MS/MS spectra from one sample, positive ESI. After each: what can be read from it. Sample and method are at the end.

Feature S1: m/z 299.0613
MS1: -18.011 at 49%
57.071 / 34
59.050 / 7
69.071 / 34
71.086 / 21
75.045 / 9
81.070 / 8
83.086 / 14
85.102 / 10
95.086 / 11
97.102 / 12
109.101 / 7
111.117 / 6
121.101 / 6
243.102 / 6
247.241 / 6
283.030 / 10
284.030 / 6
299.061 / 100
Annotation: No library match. No formula scored well. Low-mass fragments fit 97.102 C7H13+, 95.086 C7H11+, 85.102 C6H13+, 83.086 C6H11+, 81.070 C6H9+, 75.045 C3H7O2+, 71.086 C5H11+, 69.071 C5H9+. Elutes at 12.5 min. Collision energy 30.

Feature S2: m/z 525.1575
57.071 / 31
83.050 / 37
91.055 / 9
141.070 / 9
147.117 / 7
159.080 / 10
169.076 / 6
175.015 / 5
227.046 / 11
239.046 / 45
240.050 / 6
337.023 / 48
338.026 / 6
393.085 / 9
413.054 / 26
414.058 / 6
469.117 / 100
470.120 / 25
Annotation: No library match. No formula scored well. Low-mass fragments fit 147.117 C11H15+, 141.070 C11H9+, 91.055 C7H7+, 83.050 C5H7O+. The spectrum may be mixed. Elutes at 12.6 min. Collision energy 30.

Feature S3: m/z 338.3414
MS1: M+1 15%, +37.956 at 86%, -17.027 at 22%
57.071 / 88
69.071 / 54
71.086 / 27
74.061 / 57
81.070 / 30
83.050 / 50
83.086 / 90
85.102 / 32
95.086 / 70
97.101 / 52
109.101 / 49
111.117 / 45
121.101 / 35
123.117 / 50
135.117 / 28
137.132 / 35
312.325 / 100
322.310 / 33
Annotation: Composition C22H44NO+; not identified further. Confidence 0.99. Elutes at 12.5 min. Collision energy 30.
Peak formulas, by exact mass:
- 137.132 C10H17+
- 135.117 C10H15+
- 121.101 C9H13+
- 111.117 C8H15+
- 109.101 C8H13+
- 97.101 C7H13+
- 95.086 C7H11+
- 85.102 C6H13+
- 83.086 C6H11+
- 83.050 C5H7O+
- 81.070 C6H9+
- 74.061 C3H8NO+
- 71.086 C5H11+
- 69.071 C5H9+
- 57.071 C4H9+

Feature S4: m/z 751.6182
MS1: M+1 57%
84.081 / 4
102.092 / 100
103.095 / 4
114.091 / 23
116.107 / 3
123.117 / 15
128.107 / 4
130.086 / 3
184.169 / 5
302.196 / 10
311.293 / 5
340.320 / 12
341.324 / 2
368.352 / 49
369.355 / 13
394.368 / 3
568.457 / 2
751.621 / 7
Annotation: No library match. No formula scored well. Low-mass fragments fit 114.091 C6H12NO+, 102.092 C5H12NO+. Elutes at 12.6 min. Collision energy 30.

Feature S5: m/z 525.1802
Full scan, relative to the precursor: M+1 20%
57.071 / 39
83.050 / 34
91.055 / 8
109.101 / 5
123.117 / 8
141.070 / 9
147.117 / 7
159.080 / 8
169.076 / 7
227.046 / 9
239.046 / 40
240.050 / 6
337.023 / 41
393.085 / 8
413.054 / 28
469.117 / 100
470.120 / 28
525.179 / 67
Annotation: C25H35O8P2+; most likely C25H34O8P2 as [M+H]+. No structure assigned. Elutes at 12.5 min. Collision energy 30.

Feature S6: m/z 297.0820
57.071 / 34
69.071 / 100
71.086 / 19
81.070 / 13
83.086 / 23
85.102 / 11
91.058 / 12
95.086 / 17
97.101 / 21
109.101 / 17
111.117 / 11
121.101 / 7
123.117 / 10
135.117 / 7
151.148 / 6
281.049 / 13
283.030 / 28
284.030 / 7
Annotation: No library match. No formula scored well. Low-mass fragments fit 95.086 C7H11+, 85.102 C6H13+, 83.086 C6H11+, 81.070 C6H9+, 71.086 C5H11+, 69.071 C5H9+. The spectrum may be mixed. Elutes at 12.5 min. Collision energy 30.

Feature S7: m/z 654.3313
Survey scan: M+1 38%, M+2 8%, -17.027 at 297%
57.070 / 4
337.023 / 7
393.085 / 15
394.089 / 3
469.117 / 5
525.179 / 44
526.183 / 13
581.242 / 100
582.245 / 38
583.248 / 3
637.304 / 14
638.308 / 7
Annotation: Tentative composition C33H54NO8P2+. The call may need more than this one scan. Confidence 0.58. Elutes at 12.6 min. Collision energy 30.
Peak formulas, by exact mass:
- 637.304 C33H51O8P2+
- 581.242 C29H43O8P2+
- 525.179 C25H35O8P2+
- 469.117 C21H27O8P2+
Structure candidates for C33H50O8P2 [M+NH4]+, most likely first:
- CC(C)(C)c1ccc(OP2(=O)OCC3(CO2)COP(=O)(Oc2ccc(C(C)(C)C)cc2C(C)(C)C)OC3)c(C(C)(C)C)c1, p=30%
- not listed, p=70%

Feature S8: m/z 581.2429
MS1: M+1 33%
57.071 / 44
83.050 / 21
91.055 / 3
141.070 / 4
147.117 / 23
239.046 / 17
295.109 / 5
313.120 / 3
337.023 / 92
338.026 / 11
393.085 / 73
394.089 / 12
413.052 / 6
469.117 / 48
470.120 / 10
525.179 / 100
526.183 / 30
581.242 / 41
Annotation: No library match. No formula scored well. Low-mass fragments fit 147.117 C11H15+, 83.050 C5H7O+. Elutes at 12.6 min. Collision energy 30.

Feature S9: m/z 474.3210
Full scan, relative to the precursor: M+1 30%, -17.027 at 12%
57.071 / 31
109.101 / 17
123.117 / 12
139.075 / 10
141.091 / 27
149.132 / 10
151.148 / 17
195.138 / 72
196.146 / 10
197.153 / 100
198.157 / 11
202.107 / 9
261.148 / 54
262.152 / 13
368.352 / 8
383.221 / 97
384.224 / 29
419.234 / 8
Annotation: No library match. No formula scored well. Low-mass fragments fit 151.148 C11H19+, 149.132 C11H17+, 109.101 C8H13+. Elutes at 12.6 min. Collision energy 30.

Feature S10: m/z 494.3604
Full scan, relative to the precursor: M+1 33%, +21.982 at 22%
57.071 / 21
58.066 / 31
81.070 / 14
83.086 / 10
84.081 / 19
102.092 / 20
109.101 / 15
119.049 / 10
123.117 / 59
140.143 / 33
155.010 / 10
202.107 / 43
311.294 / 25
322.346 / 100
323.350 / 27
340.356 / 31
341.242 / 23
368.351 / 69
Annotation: Composition C25H53NO6P+; not identified further. Elutes at 12.5 min. Collision energy 30.

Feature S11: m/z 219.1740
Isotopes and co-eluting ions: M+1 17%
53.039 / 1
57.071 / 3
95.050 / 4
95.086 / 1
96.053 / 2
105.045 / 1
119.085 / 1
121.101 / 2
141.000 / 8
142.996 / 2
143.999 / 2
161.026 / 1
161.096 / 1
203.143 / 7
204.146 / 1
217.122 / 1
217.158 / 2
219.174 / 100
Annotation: Tentative composition C15H23O+. Confidence 0.69. Elutes at 12.5 min. Collision energy 30.
Peak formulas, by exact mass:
- 219.174 C15H23O+ (precursor)
- 203.143 C14H19O+
- 161.096 C11H13O+
- 121.101 C9H13+
- 119.085 C9H11+
- 95.086 C7H11+
- 95.050 C6H7O+
- 57.071 C4H9+
- 53.039 C4H5+

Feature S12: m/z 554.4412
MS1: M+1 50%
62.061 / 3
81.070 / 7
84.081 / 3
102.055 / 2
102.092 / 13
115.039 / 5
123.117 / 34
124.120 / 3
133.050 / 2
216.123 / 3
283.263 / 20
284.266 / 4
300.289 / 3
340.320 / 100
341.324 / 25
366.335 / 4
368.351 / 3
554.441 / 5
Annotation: Composition C32H60NO6+; not identified further. Elutes at 12.7 min. Collision energy 30.

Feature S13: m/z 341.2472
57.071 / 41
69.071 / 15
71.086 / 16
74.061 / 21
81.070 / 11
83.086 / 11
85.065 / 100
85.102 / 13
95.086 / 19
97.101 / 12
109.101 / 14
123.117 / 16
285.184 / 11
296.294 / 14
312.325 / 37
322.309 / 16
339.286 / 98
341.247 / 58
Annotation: C23H33O2+; most likely C23H32O2 as [M+H]+. No structure assigned. Confidence 0.77. The spectrum may be mixed. Elutes at 12.5 min. Collision energy 30.
Peak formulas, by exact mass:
- 341.247 C23H33O2+ (precursor)
- 285.184 C19H25O2+
- 109.101 C8H13+
- 97.101 C7H13+
- 95.086 C7H11+
- 85.102 C6H13+
- 85.065 C5H9O+
- 83.086 C6H11+
- 81.070 C6H9+
- 71.086 C5H11+
- 69.071 C5H9+
- 57.071 C4H9+

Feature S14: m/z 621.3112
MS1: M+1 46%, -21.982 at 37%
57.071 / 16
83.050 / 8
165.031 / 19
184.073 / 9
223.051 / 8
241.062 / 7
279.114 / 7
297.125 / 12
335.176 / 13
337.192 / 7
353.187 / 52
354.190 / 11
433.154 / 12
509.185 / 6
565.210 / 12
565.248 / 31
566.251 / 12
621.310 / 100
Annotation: C33H51O7P2+; most likely C33H50O7P2 as [M+H]+. No structure assigned. Confidence 0.81. Elutes at 12.5 min. Collision energy 30.
Peak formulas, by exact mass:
- 621.310 C33H51O7P2+ (precursor)
- 565.248 C29H43O7P2+
- 509.185 C25H35O7P2+
- 433.154 C19H31O7P2+
- 335.176 C12H33O6P2+
- 297.125 C15H22O4P+
- 279.114 C15H20O3P+
- 241.062 C11H14O4P+
- 184.073 C9H12O4+•
- 165.031 C5H10O4P+
- 83.050 C5H7O+
- 57.071 C4H9+
Structure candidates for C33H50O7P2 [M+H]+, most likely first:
- CC(C)(C)c1ccc(OP2(=O)OCC3(CO2)COP(=O)(c2ccc(C(C)(C)C)cc2C(C)(C)C)OC3)c(C(C)(C)C)c1 (in silico), p=8%
- CC(C)(C)c1ccc(OP2OCC3(CO2)COP(=O)(Oc2ccc(C(C)(C)C)cc2C(C)(C)C)OC3)c(C(C)(C)C)c1, p=8%
- not listed, p=84%

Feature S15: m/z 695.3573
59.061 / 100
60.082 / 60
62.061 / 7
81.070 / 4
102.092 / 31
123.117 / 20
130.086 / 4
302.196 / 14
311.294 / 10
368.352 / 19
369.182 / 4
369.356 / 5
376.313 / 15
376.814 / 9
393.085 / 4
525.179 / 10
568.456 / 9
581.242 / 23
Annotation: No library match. No formula scored well. Low-mass fragments fit 102.092 C5H12NO+. The spectrum may be mixed. Elutes at 12.6 min. Collision energy 30.

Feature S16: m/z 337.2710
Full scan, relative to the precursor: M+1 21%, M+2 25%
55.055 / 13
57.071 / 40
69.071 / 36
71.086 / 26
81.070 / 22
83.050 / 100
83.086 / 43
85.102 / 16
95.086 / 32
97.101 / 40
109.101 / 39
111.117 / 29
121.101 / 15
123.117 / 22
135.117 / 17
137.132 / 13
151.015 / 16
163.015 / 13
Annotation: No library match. Formula candidates: C19H38NaO3+ (87% of fragment height). Low-mass fragments fit 137.132 C10H17+, 135.117 C10H15+, 121.101 C9H13+, 111.117 C8H15+, 109.101 C8H13+, 97.101 C7H13+, 95.086 C7H11+, 85.102 C6H13+, 83.086 C6H11+, 83.050 C5H7O+, 81.070 C6H9+, 71.086 C5H11+, 69.071 C5H9+. Elutes at 12.5 min. Collision energy 30.

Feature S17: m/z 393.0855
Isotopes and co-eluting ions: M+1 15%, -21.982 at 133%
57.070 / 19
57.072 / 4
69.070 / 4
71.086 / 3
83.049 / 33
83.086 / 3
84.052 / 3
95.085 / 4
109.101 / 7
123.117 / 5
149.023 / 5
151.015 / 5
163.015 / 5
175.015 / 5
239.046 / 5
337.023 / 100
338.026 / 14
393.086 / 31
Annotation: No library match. No formula scored well. Precursor loses C4H8 to 337.023. Low-mass fragments fit 109.101 C8H13+, 83.049 C5H7O+, 57.070 C4H9+. Elutes at 12.5 min. Collision energy 30.

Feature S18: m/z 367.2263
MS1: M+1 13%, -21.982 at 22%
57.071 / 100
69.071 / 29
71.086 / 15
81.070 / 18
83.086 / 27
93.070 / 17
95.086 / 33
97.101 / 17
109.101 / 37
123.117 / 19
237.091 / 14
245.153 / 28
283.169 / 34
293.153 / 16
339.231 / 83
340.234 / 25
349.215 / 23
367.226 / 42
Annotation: C24H31O3+; most likely C24H30O3 as [M+H]+. No structure assigned. Confidence 0.83. Elutes at 12.5 min. Collision energy 30.
Peak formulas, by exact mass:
- 367.226 C24H31O3+ (precursor)
- 245.153 C16H21O2+
- 237.091 C16H13O2+
- 109.101 C8H13+
- 97.101 C7H13+
- 95.086 C7H11+
- 93.070 C7H9+
- 83.086 C6H11+
- 81.070 C6H9+
- 71.086 C5H11+
- 69.071 C5H9+
- 57.071 C4H9+

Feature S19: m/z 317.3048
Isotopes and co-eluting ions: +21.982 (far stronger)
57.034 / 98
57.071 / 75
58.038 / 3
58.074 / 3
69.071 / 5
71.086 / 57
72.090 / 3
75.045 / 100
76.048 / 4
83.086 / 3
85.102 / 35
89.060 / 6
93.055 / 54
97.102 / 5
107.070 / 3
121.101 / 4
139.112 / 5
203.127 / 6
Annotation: Likely the lipid MG O-16:0 (C19H40O3, [M+H]+). Confidence 0.79. Elutes at 12.7 min. Collision energy 30.
Peak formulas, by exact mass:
- 139.112 C9H15O+
- 121.101 C9H13+
- 97.102 C7H13+
- 93.055 C3H9O3+
- 85.102 C6H13+
- 75.045 C3H7O2+
- 71.086 C5H11+
- 69.071 C5H9+
- 57.071 C4H9+
- 57.034 C3H5O+

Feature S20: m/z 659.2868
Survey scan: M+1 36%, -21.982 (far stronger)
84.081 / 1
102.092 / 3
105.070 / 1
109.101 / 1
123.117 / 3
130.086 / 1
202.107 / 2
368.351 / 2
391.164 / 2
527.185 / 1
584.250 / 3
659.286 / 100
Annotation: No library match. No formula scored well. Low-mass fragments fit 130.086 C6H12NO2+, 109.101 C8H13+, 105.070 C8H9+, 102.092 C5H12NO+, 84.081 C5H10N+. Often a marker: 84.081 (lysine or pipecolate immonium); isomers are possible. Elutes at 12.5 min. Collision energy 30.

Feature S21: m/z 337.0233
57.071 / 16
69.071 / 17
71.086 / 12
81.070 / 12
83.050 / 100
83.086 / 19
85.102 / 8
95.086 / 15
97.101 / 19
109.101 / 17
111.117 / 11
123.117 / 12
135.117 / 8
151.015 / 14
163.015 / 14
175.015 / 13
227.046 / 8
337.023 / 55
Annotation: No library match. Formula candidates: C11H15O8P2+ (88% of fragment height). Low-mass fragments fit 135.117 C10H15+, 111.117 C8H15+, 109.101 C8H13+, 97.101 C7H13+, 95.086 C7H11+, 85.102 C6H13+, 83.086 C6H11+, 83.050 C5H7O+, 81.070 C6H9+, 71.086 C5H11+, 69.071 C5H9+. The spectrum may be mixed. Elutes at 12.6 min. Collision energy 30.

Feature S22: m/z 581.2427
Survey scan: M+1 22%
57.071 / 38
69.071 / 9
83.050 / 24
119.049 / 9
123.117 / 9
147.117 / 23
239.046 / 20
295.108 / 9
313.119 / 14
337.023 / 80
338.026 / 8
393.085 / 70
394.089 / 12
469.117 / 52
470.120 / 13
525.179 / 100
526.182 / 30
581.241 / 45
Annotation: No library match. No formula scored well. Low-mass fragments fit 147.117 C11H15+, 83.050 C5H7O+, 69.071 C5H9+. Elutes at 12.4 min. Collision energy 30.

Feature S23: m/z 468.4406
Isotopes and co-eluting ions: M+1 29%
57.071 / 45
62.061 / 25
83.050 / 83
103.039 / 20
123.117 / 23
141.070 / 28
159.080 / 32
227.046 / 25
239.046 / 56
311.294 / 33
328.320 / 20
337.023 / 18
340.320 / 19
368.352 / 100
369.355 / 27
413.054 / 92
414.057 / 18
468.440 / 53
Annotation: Tentative composition C29H58NO3+. Elutes at 12.6 min. Collision energy 30.

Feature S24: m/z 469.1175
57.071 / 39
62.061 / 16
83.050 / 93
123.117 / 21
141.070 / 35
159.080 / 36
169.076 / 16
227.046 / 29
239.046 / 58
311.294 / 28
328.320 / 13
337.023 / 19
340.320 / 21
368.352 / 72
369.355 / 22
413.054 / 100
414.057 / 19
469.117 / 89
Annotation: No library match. No formula scored well. Low-mass fragments fit 141.070 C11H9+, 83.050 C5H7O+. The spectrum may be mixed. Elutes at 12.6 min. Collision energy 30.

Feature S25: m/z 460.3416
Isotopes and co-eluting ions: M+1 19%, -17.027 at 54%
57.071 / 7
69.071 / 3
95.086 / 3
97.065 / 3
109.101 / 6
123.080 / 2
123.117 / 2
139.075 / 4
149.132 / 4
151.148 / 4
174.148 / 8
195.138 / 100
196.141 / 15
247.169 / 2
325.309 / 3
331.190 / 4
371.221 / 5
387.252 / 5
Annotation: C28H46NO4+; most likely C28H42O4 as [M+NH4]+. No structure assigned. Confidence 0.80. Elutes at 12.6 min. Collision energy 30.
Peak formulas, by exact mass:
- 195.138 C12H19O2+
- 174.148 C9H20NO2+
- 109.101 C8H13+
- 57.071 C4H9+

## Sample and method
Organism or sample type: Cricetulus griseus
Acquired on: Thermo Q Exactive Orbitrap
Sample: material: Golgi membrane from CHO cells; extract: acidified chloroform/methanol (1:2); chromatography: Reversed phase; ACQUITY BEH C8 column (2.1 × 100 mm, 1.7 µm); Golgi membrane sample
Data set: Analysis of short chain phosphatidylcholine (PC) on the Golgi membrane
